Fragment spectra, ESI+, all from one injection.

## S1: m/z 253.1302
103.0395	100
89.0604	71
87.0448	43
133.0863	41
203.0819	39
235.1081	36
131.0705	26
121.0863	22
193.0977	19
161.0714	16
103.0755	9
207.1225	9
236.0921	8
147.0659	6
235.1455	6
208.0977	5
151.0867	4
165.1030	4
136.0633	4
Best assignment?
Ranked ion formulas (unconfirmed): C11H17N4O3+, score 0.58. If right, neutral C11H16N4O3, [M+H]+. Assuming C11H17N4O3+: main product ions: 193.0977 C10H13N2O2+, 165.1030 C9H13N2O+, 161.0714 C9H9N2O+, 151.0867 C8H11N2O+, 131.0705 C6H11O3+, 121.0863 C5H13O3+, 103.0755 C5H11O2+, 103.0395 C4H7O3+, 87.0448 C4H7O2+. Elutes at 2.4 min.

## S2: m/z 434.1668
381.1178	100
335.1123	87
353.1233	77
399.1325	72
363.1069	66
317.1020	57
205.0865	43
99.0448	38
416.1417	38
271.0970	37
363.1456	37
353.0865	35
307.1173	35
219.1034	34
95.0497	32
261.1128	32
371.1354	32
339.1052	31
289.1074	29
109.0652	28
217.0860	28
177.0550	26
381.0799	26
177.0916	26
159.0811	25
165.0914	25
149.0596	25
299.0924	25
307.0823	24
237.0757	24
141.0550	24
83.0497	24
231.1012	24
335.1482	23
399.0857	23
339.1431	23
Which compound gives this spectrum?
Tentative composition C18H28NO11+. Confidence 0.68. Elutes at 2.9 min.
Peaks: 381.1178: C18H21O9+; 371.1354: C17H23O9+; 353.1233: C17H21O8+; 353.0865: C16H17O9+; 335.1123: C17H19O7+; 317.1020: C17H17O6+; 307.0823: C15H15O7+; 299.0924: C17H15O5+; 289.1074: C16H17O5+; 271.0970: C16H15O4+; 261.1128: C15H17O4+; 237.0757: C12H13O5+; 219.1034: C13H15O3+; 217.0860: C13H13O3+; 205.0865: C12H13O3+; 177.0916: C11H13O2+; 177.0550: C10H9O3+; 165.0914: C10H13O2+; 159.0811: C11H11O+; 149.0596: C9H9O2+; 141.0550: C7H9O3+; 109.0652: C7H9O+; 99.0448: C5H7O2+; 95.0497: C6H7O+; 83.0497: C5H7O+

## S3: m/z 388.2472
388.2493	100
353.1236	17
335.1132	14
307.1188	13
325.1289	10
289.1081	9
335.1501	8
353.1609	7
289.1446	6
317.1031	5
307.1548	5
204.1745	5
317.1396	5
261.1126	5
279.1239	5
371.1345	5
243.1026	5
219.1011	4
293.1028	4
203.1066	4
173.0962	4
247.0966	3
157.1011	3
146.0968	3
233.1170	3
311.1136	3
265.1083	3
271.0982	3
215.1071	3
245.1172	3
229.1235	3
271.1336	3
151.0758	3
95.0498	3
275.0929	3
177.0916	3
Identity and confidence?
Low-mass fragments fit 157.1011 C12H13+, 146.0968 C10H12N+, 95.0498 C6H7O+. Elutes at 3.3 min.

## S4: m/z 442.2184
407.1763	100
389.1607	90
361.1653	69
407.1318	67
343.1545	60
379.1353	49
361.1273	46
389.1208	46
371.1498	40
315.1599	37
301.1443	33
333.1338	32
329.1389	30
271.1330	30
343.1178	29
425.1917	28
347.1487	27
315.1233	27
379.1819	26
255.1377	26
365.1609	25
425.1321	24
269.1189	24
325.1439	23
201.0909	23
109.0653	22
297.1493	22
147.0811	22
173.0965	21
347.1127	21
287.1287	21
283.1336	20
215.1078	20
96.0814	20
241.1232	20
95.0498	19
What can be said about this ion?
Low-mass fragments fit 109.0653 C7H9O+, 96.0814 C6H10N+, 95.0498 C6H7O+. Elutes at 3.7 min.

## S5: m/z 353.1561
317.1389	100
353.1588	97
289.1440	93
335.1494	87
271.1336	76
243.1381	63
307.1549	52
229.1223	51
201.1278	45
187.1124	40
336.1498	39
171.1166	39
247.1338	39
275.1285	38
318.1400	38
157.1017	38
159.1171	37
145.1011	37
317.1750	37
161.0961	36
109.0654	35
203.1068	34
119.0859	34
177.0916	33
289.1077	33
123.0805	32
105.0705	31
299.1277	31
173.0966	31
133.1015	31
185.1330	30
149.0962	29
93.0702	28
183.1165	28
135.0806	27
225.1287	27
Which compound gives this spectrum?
Tentative composition C16H26NaO7+. Another ion of the same compound would help confirm this. Confidence 0.64. Elutes at 3.7 min.
Peaks: 353.1588: C16H26NaO7+ precursor; 335.1494: C16H24NaO6+; 275.1285: C16H19O4+; 247.1338: C15H19O3+; 229.1223: C15H17O2+; 203.1068: C13H15O2+; 201.1278: C14H17O+; 187.1124: C13H15O+; 185.1330: C14H17+; 177.0916: C11H13O2+; 173.0966: C12H13O+; 171.1166: C13H15+; 161.0961: C11H13O+; 159.1171: C12H15+; 157.1017: C12H13+; 149.0962: C10H13O+; 145.1011: C11H13+; 135.0806: C9H11O+; 133.1015: C10H13+; 123.0805: C8H11O+; 119.0859: C9H11+; 109.0654: C7H9O+; 105.0705: C8H9+; 93.0702: C7H9+

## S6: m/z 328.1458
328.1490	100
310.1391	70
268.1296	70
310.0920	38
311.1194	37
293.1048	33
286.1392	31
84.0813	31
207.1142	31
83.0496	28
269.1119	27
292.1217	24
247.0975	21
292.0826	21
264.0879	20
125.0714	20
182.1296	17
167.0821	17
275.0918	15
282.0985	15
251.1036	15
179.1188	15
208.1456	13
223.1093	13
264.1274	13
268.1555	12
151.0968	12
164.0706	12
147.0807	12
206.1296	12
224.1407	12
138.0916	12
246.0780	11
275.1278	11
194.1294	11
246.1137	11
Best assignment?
Losses from the precursor: NH3 to 311.1194. Low-mass fragments fit 167.0821 C8H11N2O2+, 125.0714 C6H9N2O+, 84.0813 C5H10N+, 83.0496 C5H7O+. Elutes at 2.5 min.

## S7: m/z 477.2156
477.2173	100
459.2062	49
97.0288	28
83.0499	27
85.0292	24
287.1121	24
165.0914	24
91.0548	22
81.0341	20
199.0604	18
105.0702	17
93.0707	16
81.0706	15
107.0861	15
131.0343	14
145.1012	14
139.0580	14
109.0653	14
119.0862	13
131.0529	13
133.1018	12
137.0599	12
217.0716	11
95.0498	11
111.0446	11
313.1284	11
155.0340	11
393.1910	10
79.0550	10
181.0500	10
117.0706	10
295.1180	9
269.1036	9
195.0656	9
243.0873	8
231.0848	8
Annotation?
Ranked ion formulas (unconfirmed): C23H33N4O5S+, score 0.12. Losses from the precursor: H2O to 459.2062. Low-mass fragments fit 145.1012 C11H13+, 133.1018 C10H13+, 119.0862 C9H11+, 117.0706 C9H9+, 111.0446 C6H7O2+, 109.0653 C7H9O+, 107.0861 C8H11+, 105.0702 C8H9+, 97.0288 C5H5O2+, 95.0498 C6H7O+, 93.0707 C7H9+, 91.0548 C7H7+, 85.0292 C4H5O2+, 83.0499 C5H7O+, 81.0706 C6H9+, 81.0341 C5H5O+, 79.0550 C6H7+. Elutes at 0.8 min.

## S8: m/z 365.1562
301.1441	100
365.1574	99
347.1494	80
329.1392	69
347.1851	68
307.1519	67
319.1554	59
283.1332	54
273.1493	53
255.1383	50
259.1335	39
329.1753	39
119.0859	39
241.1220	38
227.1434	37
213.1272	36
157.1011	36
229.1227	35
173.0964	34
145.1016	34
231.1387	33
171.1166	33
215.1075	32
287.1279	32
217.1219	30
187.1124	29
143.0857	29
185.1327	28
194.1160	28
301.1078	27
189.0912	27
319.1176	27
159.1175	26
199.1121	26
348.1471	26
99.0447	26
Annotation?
Low-mass fragments fit 159.1175 C12H15+, 157.1011 C12H13+, 145.1016 C11H13+, 143.0857 C11H11+, 119.0859 C9H11+, 99.0447 C5H7O2+. Elutes at 3.7 min.

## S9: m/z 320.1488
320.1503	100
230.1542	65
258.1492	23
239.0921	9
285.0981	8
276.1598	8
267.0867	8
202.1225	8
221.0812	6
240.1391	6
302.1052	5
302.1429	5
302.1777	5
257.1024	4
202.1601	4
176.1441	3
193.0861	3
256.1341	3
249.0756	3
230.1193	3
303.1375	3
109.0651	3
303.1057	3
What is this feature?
C17H22NO5+; most likely C17H21NO5 as [M+H]+. No structure assigned. Confidence 0.85. Elutes at 2.6 min.
Peaks: 320.1503: C17H22NO5+ precursor; 276.1598: C16H22NO3+; 258.1492: C16H20NO2+; 256.1341: C16H18NO2+; 249.0756: C13H13O5+; 240.1391: C16H18NO+; 239.0921: C12H15O5+; 230.1542: C15H20NO+; 230.1193: C14H16NO2+; 221.0812: C12H13O4+; 202.1601: C14H20N+; 202.1225: C13H16NO+; 193.0861: C11H13O3+; 176.1441: C12H18N+; 109.0651: C7H9O+

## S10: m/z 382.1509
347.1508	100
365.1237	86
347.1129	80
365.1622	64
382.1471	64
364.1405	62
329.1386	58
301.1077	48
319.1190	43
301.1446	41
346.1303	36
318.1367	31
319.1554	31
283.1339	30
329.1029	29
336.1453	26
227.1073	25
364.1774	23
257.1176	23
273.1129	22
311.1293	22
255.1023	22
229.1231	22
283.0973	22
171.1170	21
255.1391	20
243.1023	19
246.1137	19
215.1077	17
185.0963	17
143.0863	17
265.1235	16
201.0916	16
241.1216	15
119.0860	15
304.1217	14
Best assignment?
Losses from the precursor: H2O to 364.1405, 2 H2O to 346.1303, CH2O2 to 336.1453, CH2O2 + H2O to 318.1367. Low-mass fragments fit 171.1170 C13H15+, 143.0863 C11H11+, 119.0860 C9H11+. Elutes at 3.2 min.

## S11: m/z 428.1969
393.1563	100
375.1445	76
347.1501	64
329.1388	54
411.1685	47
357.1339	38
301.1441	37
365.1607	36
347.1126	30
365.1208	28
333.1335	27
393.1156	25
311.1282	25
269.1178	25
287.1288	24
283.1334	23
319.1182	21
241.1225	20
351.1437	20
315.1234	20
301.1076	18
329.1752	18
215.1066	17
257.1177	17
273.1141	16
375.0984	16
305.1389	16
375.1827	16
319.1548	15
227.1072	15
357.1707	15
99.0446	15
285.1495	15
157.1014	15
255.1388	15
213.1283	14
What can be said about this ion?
Probably not a sample metabolite as such: calcium adduct ion, CaC14H36N4O6S+. Confidence 0.60. Elutes at 3.5 min.

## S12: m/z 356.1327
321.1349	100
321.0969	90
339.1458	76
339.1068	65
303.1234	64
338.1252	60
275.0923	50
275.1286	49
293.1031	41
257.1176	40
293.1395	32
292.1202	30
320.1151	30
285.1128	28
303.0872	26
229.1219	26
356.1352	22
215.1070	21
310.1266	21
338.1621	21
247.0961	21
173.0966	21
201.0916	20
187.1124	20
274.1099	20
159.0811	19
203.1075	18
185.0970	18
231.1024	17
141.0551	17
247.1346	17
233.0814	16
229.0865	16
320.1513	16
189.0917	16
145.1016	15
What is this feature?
Losses from the precursor: NH3 to 339.1068, H2O + NH3 to 321.0969. Low-mass fragments fit 145.1016 C11H13+, 141.0551 C7H9O3+. Elutes at 3.1 min.

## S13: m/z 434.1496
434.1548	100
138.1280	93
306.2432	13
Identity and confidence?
Ranked ion formulas (unconfirmed): C27H20N3O3+, score 0.15. Low-mass fragments fit 138.1280 C9H16N+. Elutes at 3.5 min.

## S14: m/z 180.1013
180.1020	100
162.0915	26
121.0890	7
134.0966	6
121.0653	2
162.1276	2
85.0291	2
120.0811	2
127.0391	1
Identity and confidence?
C10H14NO2+; most likely C10H13NO2 as [M+H]+. No structure assigned. Confidence 0.90. Elutes at 0.6 min.
Structure candidates for C10H13NO2 [M+H]+, most likely first: fusaric acid, CCCCc1ccc(C(=O)O)nc1, p=0.10; 3-(5-ethyl-2-pyridinyl)propanoic acid, CCc1ccc(CCC(=O)O)nc1, p=0.04; something else, p=0.86
Peaks: 180.1020: C10H14NO2+ precursor; 162.0915: C10H12NO+; 134.0966: C9H12N+; 121.0890: C8H11N+•; 121.0653: C8H9O+; 120.0811: C8H10N+; 85.0291: C4H5O2+

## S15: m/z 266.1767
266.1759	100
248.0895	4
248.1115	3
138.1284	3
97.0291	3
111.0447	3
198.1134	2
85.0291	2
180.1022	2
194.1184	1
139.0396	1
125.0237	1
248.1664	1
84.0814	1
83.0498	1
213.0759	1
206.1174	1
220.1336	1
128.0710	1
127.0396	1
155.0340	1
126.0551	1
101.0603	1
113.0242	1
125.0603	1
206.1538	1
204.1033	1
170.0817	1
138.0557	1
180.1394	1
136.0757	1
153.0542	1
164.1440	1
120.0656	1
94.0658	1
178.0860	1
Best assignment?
Losses from the precursor: H2O to 248.1664. Low-mass fragments fit 164.1440 C11H18N+, 139.0396 C7H7O3+, 138.1284 C9H16N+, 138.0557 C7H8NO2+, 128.0710 C6H10NO2+, 127.0396 C6H7O3+, 125.0603 C7H9O2+, 125.0237 C6H5O3+, 120.0656 C4H10NO3+, 113.0242 C5H5O3+, 111.0447 C6H7O2+, 101.0603 C5H9O2+, 97.0291 C5H5O2+, 94.0658 C6H8N+, 85.0291 C4H5O2+, 84.0814 C5H10N+, 83.0498 C5H7O+. Elutes at 0.7 min.

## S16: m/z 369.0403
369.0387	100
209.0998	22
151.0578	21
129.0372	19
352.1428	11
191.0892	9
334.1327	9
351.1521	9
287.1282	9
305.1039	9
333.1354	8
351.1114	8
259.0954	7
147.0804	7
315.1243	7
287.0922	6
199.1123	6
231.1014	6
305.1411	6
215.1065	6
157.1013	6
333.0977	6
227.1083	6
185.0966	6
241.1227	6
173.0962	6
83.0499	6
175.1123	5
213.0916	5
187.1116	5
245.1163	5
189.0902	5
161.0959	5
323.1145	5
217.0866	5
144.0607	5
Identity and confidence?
Low-mass fragments fit 157.1013 C12H13+, 83.0499 C5H7O+. Elutes at 3.1 min.

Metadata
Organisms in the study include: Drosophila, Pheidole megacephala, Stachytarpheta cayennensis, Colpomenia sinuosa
Instrument: Q Exactive
Extract: methanol (100%)
Material: seawater dissolved organic matter
Method: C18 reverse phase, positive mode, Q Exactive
Latitude and longitude as deposited: 21.65 N, 158.07 W
Data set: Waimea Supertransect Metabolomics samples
